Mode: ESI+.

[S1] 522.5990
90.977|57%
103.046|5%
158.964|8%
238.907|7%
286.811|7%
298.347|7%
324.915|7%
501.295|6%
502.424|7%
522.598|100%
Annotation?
Best ion formula, uncertain: C36H76N+. RT 496 s.

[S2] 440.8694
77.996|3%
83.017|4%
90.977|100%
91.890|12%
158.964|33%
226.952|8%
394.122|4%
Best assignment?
Likely inorganic or metal-containing ion. (p = 0.80). RT 349 s.

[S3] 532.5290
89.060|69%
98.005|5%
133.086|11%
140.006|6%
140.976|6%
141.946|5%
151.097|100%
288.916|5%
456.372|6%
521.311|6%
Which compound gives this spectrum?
Small ions: 151.097 C6H15O4+, 133.086 C6H13O3+, 89.060 C4H9O2+. Often a marker: 89.060 (polyethylene glycol unit); isomers are possible. RT 480 s.

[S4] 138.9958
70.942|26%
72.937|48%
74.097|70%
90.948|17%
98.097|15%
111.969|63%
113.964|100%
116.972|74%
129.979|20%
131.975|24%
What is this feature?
Likely inorganic or metal-containing ion. (p = 0.80). RT 291 s.

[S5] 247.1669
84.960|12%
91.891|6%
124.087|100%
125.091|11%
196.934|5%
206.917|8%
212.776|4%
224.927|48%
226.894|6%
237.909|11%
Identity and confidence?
Best ion formula, uncertain: C12H19N6+. (p = 0.68). RT 507 s.
Assigned peaks: 124.087 = C6H10N3+

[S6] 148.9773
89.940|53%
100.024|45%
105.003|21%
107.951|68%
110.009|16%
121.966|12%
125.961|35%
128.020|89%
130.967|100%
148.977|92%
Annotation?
Likely inorganic or metal-containing ion. (p = 0.80). RT 545 s.

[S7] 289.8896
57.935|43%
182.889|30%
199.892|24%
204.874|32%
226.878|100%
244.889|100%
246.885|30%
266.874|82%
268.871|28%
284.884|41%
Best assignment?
Likely inorganic or metal-containing ion. (p = 0.80). RT 499 s.

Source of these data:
Sample: a blank or control run
